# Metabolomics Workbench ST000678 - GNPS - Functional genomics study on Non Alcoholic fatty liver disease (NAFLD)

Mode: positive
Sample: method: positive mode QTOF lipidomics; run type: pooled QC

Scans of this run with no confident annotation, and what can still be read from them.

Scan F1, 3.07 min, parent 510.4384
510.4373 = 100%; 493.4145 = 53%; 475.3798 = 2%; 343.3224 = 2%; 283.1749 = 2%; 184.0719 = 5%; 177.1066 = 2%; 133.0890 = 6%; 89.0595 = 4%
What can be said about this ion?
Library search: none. Ranked ion formulas (unconfirmed): C33H56N3O+ (score 0.60, explains 53%). Top candidate: [M+H]+ of C33H55N3O.

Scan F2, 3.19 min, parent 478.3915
478.3866 = 100% precursor; 446.3415 = 3% C28H46O4+•; 443.3224 = 5%; 437.1958 = 3%; 223.0954 = 1% C12H15O4+; 177.1122 = 2%; 95.0880 = 2%; 88.1121 = 28% C5H14N+
Identity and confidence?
Best ion formula, uncertain: C29H52NO4+. This scan alone may not settle the call.

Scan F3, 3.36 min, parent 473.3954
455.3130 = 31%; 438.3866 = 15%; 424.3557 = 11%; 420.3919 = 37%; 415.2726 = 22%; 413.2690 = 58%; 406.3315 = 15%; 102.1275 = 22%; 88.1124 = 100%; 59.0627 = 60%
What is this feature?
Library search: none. No confident formula. By mass alone: 102.1275 C6H16N+, 88.1124 C5H14N+.

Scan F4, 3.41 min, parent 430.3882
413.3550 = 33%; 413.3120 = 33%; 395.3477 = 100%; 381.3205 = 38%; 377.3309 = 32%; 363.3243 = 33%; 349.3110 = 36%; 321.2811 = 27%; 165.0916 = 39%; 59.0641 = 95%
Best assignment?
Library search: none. No confident formula. By mass alone: 165.0916 C10H13O2+.

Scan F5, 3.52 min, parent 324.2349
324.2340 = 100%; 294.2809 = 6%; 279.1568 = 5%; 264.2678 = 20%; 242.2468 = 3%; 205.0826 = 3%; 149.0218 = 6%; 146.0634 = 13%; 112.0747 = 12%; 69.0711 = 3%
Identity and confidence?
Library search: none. Ranked ion formulas (unconfirmed): C19H34NOS+ (score 0.65, explains 46%). Top candidate: [M+H]+ of C19H33NOS. If C19H34NOS+: assigned ions: 264.2678 C18H34N+, 242.2468 C15H32NO+, 146.0634 C6H12NOS+, 112.0747 C6H10NO+.

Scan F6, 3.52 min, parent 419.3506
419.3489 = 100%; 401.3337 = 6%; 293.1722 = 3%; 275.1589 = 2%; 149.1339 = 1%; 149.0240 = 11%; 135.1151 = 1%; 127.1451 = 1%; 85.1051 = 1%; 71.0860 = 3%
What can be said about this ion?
Best ion formula, uncertain: C27H47O3+. The call may need more than this one scan.

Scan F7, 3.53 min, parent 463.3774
463.3746 = 100% precursor; 445.3681 = 38% C29H49O3+ (loss of H2O); 431.3403 = 4%; 430.0895 = 4%; 427.3524 = 6%; 405.2353 = 2%; 403.3770 = 4%; 347.2632 = 5%; 301.1369 = 3%; 177.0924 = 4%
Which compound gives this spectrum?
Best ion formula, uncertain: C29H51O4+.
Possible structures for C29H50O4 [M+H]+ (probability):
- Alpha-Tocospiro A, CC(=O)C1(O)C(C)=C(C)C(=O)C12CCC(C)(CCCC(C)CCCC(C)CCCC(C)C)O2 0.09
- CC(=O)C12OC(C)(CCCC(C)CCCC(C)CCCC(C)C)CCC1(O)C(=O)C(C)=C2C 0.03
- CC(C)CCCC(C)C1CCC2C3CC4(OCCO4)C4CC(O)CC(O)C4(C)C3CCC12C 0.03
- not listed 0.85

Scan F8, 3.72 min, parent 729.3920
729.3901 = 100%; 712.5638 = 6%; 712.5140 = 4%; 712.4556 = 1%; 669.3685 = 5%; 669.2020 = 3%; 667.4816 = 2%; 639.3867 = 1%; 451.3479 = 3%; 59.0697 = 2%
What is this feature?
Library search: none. No confident formula. Neutral losses: C2H4O2 to 669.3685.

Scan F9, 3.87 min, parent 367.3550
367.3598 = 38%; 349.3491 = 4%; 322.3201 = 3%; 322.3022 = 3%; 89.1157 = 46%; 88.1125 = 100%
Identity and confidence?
Best ion formula, uncertain: C24H47O2+.

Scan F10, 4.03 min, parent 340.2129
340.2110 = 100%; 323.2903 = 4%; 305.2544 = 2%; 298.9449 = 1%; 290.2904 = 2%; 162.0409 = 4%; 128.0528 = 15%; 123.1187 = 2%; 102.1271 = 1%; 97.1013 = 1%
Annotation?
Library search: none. No confident formula. By mass alone: 102.1271 C6H16N+, 97.1013 C7H13+.

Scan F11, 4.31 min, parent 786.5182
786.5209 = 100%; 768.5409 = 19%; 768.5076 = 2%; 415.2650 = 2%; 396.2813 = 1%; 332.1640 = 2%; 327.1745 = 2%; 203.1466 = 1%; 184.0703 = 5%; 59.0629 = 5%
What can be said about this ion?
Best ion formula, uncertain: C46H68N5O6+. This ion alone may not settle the call.

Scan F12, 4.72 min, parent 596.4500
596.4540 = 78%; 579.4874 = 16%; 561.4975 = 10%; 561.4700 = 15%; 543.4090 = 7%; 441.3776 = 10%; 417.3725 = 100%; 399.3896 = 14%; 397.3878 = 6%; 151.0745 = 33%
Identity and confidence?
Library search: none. Ranked ion formulas (unconfirmed): C38H62NO2S+ (score 0.51, explains 66%). Top candidate: [M+H]+ of C38H61NO2S. If C38H62NO2S+: assigned ions: 441.3776 C27H53O2S+, 417.3725 C28H49O2+, 397.3878 C26H53S+, 151.0745 C9H11O2+.

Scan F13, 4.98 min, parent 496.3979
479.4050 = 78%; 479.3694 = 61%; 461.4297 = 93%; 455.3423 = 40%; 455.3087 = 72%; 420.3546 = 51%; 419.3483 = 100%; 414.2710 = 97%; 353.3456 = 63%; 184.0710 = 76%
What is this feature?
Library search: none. No confident formula. Neutral losses: NH3 to 479.3694.

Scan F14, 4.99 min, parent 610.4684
610.4651 = 65% precursor; 593.4686 = 7%; 593.4290 = 6%; 575.4984 = 7%; 431.3896 = 100% C29H51O2+ (loss of C6H13NO5); 165.0904 = 24% C10H13O2+
Annotation?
Tentatively Cc1c(C)c2c(c(C)c1OC1OC(CO)C(O)C(O)C1O)CCC(C)(CCCC(C)CCCC(C)CCCC(C)C)O2 or a related isomer (C35H60O7, [M+NH4]+). Class: Prenol lipids.
Possible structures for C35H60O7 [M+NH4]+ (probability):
- Cc1c(C)c2c(c(C)c1OC1OC(CO)C(O)C(O)C1O)CCC(C)(CCCC(C)CCCC(C)CCCC(C)C)O2 0.66
- Cc1c(C)c2c(c(C)c1OC1OC(C(O)CO)C(O)C1O)CCC(C)(CCCC(C)CCCC(C)CCCC(C)C)O2 0.05
- not listed 0.29

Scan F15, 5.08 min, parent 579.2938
579.2863 = 17% precursor; 544.4673 = 5%; 503.3680 = 4%; 487.3779 = 7%; 428.3552 = 3%; 427.3593 = 7%; 301.1407 = 100% C16H22NaO4+
What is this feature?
Best ion formula, uncertain: C32H44NaO8+. This scan alone may not settle the call.

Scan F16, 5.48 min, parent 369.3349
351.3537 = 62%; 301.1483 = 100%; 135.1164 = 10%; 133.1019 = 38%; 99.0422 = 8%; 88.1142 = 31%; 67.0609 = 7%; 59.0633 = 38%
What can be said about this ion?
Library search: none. No confident formula. By mass alone: 135.1164 C10H15+, 133.1019 C10H13+.

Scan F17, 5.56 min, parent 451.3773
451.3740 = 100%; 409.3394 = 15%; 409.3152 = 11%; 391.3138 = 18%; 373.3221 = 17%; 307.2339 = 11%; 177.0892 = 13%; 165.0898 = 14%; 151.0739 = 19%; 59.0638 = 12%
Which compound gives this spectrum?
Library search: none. No confident formula.

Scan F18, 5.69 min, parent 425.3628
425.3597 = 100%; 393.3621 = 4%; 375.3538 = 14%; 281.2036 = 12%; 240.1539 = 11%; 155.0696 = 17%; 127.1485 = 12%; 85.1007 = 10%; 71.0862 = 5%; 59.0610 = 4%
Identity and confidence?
Tentatively DINCH, CC(C)CCCCCCOC(=O)C1CCCCC1C(=O)OCCCCCCC(C)C (C26H48O4, [M+H]+).

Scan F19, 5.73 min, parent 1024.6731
1024.6765 = 100% precursor; 1006.6616 = 42% C52H96NO17+ (loss of H2O); 862.5836 = 7% C45H84NO14+ (loss of C7H14O4); 844.6192 = 7% C46H86NO12+ (loss of C6H12O6); 700.5804 = 3%; 682.5502 = 5%; 538.5187 = 13%; 520.5062 = 40%; 490.4997 = 3% C33H64NO+; 264.2684 = 8% C18H34N+
Best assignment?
Tentatively iGb3Cer d18:1/16:0, CCCCCCCCCCCCCC=CC(O)C(COC1OC(CO)C(OC2OC(CO)C(O)C(OC3OC(CO)C(O)C(O)C3O)C2O)C(O)C1O)NC(=O)CCCCCCCCCCCCCCC or a related isomer (C52H97NO18, [M+H]+). Class: Sphingolipids.
Possible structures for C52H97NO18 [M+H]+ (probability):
- CCCCCCCCCCCCCC=CC(O)C(COC1OC(CO)C(OC2OC(CO)C(OC3OC(CO)C(O)C(O)C3O)C(O)C2O)C(O)C1O)NC(=O)CCCCCCCCCCCCCCC 0.27
- iGb3Cer d18:1/16:0, CCCCCCCCCCCCCC=CC(O)C(COC1OC(CO)C(OC2OC(CO)C(O)C(OC3OC(CO)C(O)C(O)C3O)C2O)C(O)C1O)NC(=O)CCCCCCCCCCCCCCC 0.07
- CCCCCCCCCCCCCC=CC(O)C(COC1OC(COC2OC(COC3OC(CO)C(O)C(O)C3O)C(O)C(O)C2O)C(O)C(O)C1O)NC(=O)CCCCCCCCCCCCCCC 0.04
- not listed 0.62

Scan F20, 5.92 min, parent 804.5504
804.5502 = 100% precursor; 746.5541 = 1%; 745.4760 = 13% C41H71NaO8P+ (loss of C3H9N); 621.4846 = 10%; 599.5012 = 2%; 184.0721 = 1%; 146.9825 = 1% C2H5NaO4P+
Identity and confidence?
Likely formula C44H80NO8P ([M+Na]+, ion C44H80NNaO8P+). Class: Glycerophospholipids.

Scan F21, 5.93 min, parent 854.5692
854.5676 = 100% precursor; 837.5446 = 2% C48H79NaO8P+ (loss of NH3); 836.6215 = 11%; 796.5877 = 3%; 796.5590 = 4%; 795.5569 = 1%; 795.4973 = 7% C45H73NaO8P+ (loss of C3H9N); 671.4991 = 6%; 577.5180 = 11%; 184.0749 = 3% C12H10NO+
Identity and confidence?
Tentatively the lipid PC 40:7 (C48H82NO8P, [M+Na]+). This ion alone may not settle the call.

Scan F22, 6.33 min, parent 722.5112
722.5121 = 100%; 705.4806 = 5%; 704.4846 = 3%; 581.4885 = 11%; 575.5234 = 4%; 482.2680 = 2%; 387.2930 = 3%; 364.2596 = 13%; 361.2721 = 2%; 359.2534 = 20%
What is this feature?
Composition C41H73NO7P+; not identified further.

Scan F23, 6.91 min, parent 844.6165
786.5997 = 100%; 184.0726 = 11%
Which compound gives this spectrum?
Best ion formula, uncertain: C48H88NNaO7P+. This ion alone may not settle the call.

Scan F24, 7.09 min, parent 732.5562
591.5327 = 100% C38H71O4+ (loss of C2H8NO4P); 184.0727 = 37% C5H15NO4P+
Identity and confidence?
Composition C40H79NO8P+; not identified further. Class: Glycerophospholipids.

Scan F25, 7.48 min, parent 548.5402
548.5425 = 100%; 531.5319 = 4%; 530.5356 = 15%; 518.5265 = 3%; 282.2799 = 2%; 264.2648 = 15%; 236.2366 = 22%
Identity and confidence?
Composition C36H70NO2+; not identified further. This ion alone may not settle the call.

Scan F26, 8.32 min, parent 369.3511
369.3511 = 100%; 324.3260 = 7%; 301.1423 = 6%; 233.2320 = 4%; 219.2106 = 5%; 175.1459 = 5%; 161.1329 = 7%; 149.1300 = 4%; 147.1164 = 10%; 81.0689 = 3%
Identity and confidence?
Composition C27H45+; not identified further.

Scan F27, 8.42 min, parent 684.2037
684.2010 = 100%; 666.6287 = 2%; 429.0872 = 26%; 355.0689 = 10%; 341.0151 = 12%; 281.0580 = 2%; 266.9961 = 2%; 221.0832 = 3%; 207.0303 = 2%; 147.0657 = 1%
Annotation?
Likely siloxane background ion.

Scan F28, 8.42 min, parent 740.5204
740.5137 = 63% precursor; 680.5126 = 21%; 599.5378 = 9% C40H71O3+ (loss of CH4NO5P); 577.5426 = 9%; 551.5084 = 23% C38H65NO+•; 467.3722 = 38% C28H51O5+; 361.3035 = 8%; 361.2726 = 61% C23H37O3+; 282.2776 = 100% C18H36NO+; 59.0620 = 8%
What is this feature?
Likely formula C41H74NO8P ([M+H]+, ion C41H75NO8P+). Class: Glycerophospholipids.
Possible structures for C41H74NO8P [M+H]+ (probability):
- CCC=CCC=CCC=CCC=CCCCCCCC(=O)OCC(O)COP(=O)(O)OCCNC(=O)CCCCCCCCCCCCCCC 0.52
- not listed 0.48

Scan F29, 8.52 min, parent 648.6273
648.6268 = 33% precursor; 630.6187 = 100% C42H80NO2+ (loss of H2O); 612.6068 = 9% C42H78NO+ (loss of 2 H2O); 282.2786 = 5% C18H36NO+; 264.2686 = 30% C18H34N+; 262.2535 = 5% C18H32N+
Best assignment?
Tentatively the lipid Cer 42:2;O2 (C42H81NO3, [M+H]+).

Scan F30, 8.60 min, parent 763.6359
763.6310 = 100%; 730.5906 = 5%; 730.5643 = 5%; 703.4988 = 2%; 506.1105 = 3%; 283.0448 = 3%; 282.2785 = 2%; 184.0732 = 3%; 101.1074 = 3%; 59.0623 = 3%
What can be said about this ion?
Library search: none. No confident formula. By mass alone: 101.1074 C5H13N2+.

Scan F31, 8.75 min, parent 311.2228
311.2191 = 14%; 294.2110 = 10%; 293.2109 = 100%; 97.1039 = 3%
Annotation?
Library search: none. Ranked ion formulas (unconfirmed): C18H31O4+ (score 0.48, explains 35%).

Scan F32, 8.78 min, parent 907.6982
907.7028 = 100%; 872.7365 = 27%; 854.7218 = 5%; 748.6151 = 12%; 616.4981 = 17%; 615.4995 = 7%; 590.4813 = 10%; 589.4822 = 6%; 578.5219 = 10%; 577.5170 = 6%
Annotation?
Composition C55H96NaO8+; not identified further. This ion alone may not settle the call.

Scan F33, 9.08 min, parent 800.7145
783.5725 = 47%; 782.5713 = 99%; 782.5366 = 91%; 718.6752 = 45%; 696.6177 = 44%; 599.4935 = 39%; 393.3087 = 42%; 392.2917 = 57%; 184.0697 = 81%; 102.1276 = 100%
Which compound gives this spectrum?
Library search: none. No confident formula. By mass alone: 102.1276 C6H16N+.

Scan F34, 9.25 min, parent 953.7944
953.7857 = 100% precursor; 918.7518 = 2% C59H100NO6+ (loss of H2O + NH3); 675.6596 = 21%; 658.6389 = 3%; 640.6261 = 52%; 360.3514 = 3%; 279.1571 = 15%; 205.0858 = 3% C12H13O3+; 149.0218 = 3%
Which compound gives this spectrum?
Best ion formula, uncertain: C59H105N2O7+. This ion alone may not settle the call.
